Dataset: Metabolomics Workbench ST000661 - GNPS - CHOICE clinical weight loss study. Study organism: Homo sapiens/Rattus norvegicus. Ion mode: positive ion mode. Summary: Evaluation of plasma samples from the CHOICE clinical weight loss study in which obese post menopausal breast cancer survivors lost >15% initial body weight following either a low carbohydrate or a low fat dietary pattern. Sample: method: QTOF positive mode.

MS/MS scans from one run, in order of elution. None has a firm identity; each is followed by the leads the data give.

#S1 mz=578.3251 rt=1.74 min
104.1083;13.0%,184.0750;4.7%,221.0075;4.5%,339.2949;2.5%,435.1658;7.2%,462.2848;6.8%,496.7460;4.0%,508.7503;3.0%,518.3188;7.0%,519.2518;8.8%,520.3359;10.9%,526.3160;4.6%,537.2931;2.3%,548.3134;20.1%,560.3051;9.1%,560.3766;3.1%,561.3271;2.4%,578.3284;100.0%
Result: Neutral losses: CH2O to 548.3134, C3H9N to 519.2518.

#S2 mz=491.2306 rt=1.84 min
117.0100;4.2%,147.0213;2.0%,165.0322;11.8% C5H10O4P+,183.0412;19.0%,229.0023;46.1% C5H11O6P2+,379.1087;10.5% C15H25O7P2+,435.1686;100.0% C19H33O7P2+,491.2328;24.9% precursor
Result: Tentative composition C23H41O7P2+.

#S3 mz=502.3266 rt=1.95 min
86.0957;2.0%,104.1084;5.0%,104.1188;2.2%,443.2538;54.5% C21H41NaO6P+,443.3015;2.7%,459.2509;11.5%,502.3262;100.0% precursor
Result: Likely the lipid LPC O-16:1 (C24H50NO6P, [M+Na]+).

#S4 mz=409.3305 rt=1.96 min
57.0734;9.6%,71.0879;10.7%,85.1034;9.0%,151.0754;23.4% C9H11O2+,163.0745;10.2% C10H11O2+,165.0910;26.8% C10H13O2+,177.0907;24.8% C11H13O2+,179.1066;13.2% C11H15O2+,191.1069;15.7% C12H15O2+,219.1363;10.8%,251.1648;9.3% C15H23O3+,265.1797;12.0% C16H25O3+,279.1985;10.7%,293.2113;9.6% C18H29O3+,321.2434;9.4% C20H33O3+,373.3091;9.3% C25H41O2+,391.3210;12.4% C25H43O3+,409.3324;100.0% precursor
Result: Tentative composition C25H45O4+. A better scan would help confirm this.

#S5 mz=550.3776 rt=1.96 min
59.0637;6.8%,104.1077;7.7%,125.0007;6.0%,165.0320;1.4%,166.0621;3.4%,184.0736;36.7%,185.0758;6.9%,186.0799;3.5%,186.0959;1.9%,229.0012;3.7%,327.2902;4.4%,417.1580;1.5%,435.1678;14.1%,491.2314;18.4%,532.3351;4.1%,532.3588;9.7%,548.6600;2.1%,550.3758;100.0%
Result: Tentative composition C28H55NO7P+. The selected precursor is its M+2 isotope peak.

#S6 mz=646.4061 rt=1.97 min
104.1082;3.3% C5H14NO+,125.0040;1.4%,162.9449;1.0%,184.0737;24.1% C5H15NO4P+,236.9862;0.6%,483.2230;1.5%,527.2393;0.9%,530.2737;0.6%,530.2993;4.2%,532.3416;1.7% C27H51NO7P+,543.1875;1.8%,586.3084;10.1%,586.3459;0.7%,587.3526;1.0%,646.4062;100.0% precursor
Result: Tentative composition C33H61NO9P+.

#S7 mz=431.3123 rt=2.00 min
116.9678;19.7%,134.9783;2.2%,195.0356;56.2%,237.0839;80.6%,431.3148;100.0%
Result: Tentative composition C25H44NaO4+. This ion alone may not settle the call. Some main peaks are unassigned, so the spectrum may be mixed.

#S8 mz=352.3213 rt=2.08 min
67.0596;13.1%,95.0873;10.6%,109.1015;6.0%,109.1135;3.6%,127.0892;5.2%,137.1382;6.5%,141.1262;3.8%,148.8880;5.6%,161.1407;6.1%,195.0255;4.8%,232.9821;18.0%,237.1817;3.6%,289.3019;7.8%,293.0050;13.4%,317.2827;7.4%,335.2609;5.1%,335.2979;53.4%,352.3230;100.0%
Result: Neutral losses: H2O + NH3 to 317.2827. Fragments with one fitting formula: 109.1015 C8H13+.

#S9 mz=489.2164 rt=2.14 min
147.0207;18.8% C5H8O3P+,165.0333;2.4%,175.0153;4.9% C6H8O4P+,241.0620;2.8%,321.0289;47.6% C11H15O7P2+,377.0919;100.0% C15H23O7P2+,433.1540;39.4% C19H31O7P2+,489.2163;48.9% precursor
Result: Tentative composition C23H39O7P2+. This ion alone may not settle the call.

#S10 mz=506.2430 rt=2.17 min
147.0211;12.1% C5H8O3P+,241.0649;2.9%,321.0291;34.3% C11H15O7P2+,377.0911;100.0% C15H23O7P2+,433.1554;44.1% C19H31O7P2+,447.2756;2.2%,489.2157;89.9% C23H39O7P2+,506.2448;16.4% precursor
Result: Likely formula C23H38O7P2 ([M+NH4]+, ion C23H42NO7P2+).
Structure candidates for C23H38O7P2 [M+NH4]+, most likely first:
CC(C)(C)c1cc(C(C)(C)C)c(OP2OCC3(CO2)COP(=O)(O)OC3)c(C(C)(C)C)c1 (in silico), p=18%
not listed, p=82%

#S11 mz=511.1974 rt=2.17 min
184.0701;2.5%,321.0299;3.3% C11H15O7P2+,455.1396;31.3% C19H30NaO7P2+,455.1652;11.7%,493.3481;12.2%,511.1950;100.0% precursor
Result: Likely formula C23H38O7P2 ([M+Na]+, ion C23H38NaO7P2+). This ion alone may not settle the call.

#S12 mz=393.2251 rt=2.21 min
113.1386;6.5%,149.0236;100.0% C8H5O3+,195.0396;12.8%,208.1696;2.2%,293.0062;2.6%,311.1825;13.5%,376.2620;20.7%,393.2300;13.6% precursor
Result: Tentative composition C22H33O6+. A better scan would help confirm this.

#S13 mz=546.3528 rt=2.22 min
86.0988;1.4%,146.9825;13.0% C2H5NaO4P+,341.3059;17.8% C21H41O3+,487.2799;46.3% C23H45NaO7P+,544.6289;1.4%,546.3536;100.0% precursor
Result: Likely the lipid LPC 18:0 (C26H54NO7P, [M+Na]+).

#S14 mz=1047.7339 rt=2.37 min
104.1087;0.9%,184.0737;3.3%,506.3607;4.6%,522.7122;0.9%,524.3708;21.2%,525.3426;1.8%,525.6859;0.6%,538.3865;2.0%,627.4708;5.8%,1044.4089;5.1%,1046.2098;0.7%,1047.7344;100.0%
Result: The ion is C52H109N2O14P2+.

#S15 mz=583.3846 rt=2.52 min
163.1118;2.2%,219.1748;100.0% C15H23O+,524.3715;2.5%,525.3746;16.5%,583.3859;50.0% precursor
Result: Tentative composition C33H51N4O5+.
Structure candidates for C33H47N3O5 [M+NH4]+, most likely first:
CC(C)(C)c1cc(Cn2c(=O)[nH]c(=O)n(Cc3cc(C(C)(C)C)c(O)c(C(C)(C)C)c3)c2=O)cc(C(C)(C)C)c1O, p=46%
not listed, p=54%

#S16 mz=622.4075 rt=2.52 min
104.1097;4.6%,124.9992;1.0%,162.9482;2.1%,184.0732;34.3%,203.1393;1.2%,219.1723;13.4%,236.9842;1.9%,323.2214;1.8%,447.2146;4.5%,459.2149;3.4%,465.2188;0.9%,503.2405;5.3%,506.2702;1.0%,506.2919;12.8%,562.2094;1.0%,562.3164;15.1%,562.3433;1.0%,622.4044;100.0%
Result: Tentative composition C31H61NO9P+. This ion alone may not settle the call.

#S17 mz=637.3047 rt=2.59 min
337.0247;10.3%,393.0869;10.6% C15H23O8P2+,469.1183;6.8% C21H27O8P2+,525.1812;29.9% C25H35O8P2+,581.2435;87.5% C29H43O8P2+,635.2886;2.2%,637.3062;100.0% precursor
Result: Tentative composition C33H51O8P2+. This ion alone may not settle the call.

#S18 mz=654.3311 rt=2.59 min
337.0247;3.7%,393.0873;4.2% C15H23O8P2+,469.1184;2.8%,525.1815;13.5% C25H35O8P2+,581.2436;42.3% C29H43O8P2+,637.3062;100.0% C33H51O8P2+,654.3323;14.2% precursor
Result: [M+NH4]+ of C33H50O8P2; best candidate, uncertain: CC(C)(C)c1ccc(OP2(=O)OCC3(CO2)COP(=O)(Oc2ccc(C(C)(C)C)cc2C(C)(C)C)OC3)c(C(C)(C)C)c1.
Structure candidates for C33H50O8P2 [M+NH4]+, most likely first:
CC(C)(C)c1ccc(OP2(=O)OCC3(CO2)COP(=O)(Oc2ccc(C(C)(C)C)cc2C(C)(C)C)OC3)c(C(C)(C)C)c1, p=63%
not listed, p=37%

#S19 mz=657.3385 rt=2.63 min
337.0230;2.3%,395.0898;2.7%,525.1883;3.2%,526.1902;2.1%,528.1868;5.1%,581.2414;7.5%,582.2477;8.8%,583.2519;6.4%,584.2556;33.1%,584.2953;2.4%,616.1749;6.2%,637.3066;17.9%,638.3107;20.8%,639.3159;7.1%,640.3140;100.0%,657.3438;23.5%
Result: Neutral losses: NH3 to 640.3140.

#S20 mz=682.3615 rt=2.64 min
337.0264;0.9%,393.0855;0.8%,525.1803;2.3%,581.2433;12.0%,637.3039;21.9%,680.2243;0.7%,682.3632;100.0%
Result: Tentative formulas, best first: C31H56NO15+ (93% of fragment height). Neutral losses: C2H7N to 637.3039.

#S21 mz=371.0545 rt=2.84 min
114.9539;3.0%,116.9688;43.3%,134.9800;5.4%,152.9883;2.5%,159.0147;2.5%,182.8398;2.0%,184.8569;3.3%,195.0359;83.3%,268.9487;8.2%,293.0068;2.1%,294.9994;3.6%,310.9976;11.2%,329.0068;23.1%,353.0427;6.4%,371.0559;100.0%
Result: Likely metal adduct ion.

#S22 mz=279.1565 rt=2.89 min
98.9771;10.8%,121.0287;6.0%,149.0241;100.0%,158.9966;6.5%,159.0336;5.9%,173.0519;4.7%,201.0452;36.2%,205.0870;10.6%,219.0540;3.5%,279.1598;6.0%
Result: Likely calcium adduct ion: CaC10H27N2O4+.

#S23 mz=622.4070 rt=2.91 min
124.9997;1.0%,184.0734;28.3% C5H15NO4P+,195.0355;1.1%,428.3135;2.5% C20H47NO6P+,428.3356;0.8%,447.2179;0.7%,459.2160;0.9%,503.2432;1.8%,506.2905;1.6% C24H45NO8P+,527.2294;0.9%,562.3238;2.7%,604.4427;0.7%,622.4081;100.0% precursor
Result: Likely formula C31H60NO9P ([M+H]+, ion C31H61NO9P+).

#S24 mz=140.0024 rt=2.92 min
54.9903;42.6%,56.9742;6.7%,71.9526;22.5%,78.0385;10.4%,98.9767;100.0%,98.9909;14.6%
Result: Likely inorganic or metal-containing ion.

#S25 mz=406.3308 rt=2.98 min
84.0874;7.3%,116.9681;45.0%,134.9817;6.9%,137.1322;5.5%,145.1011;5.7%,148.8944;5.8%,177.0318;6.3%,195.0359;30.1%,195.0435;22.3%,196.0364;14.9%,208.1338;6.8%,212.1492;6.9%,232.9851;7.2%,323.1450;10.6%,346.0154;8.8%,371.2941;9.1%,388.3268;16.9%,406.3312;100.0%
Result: Tentative composition C25H44NO3+. A better scan would help confirm this.
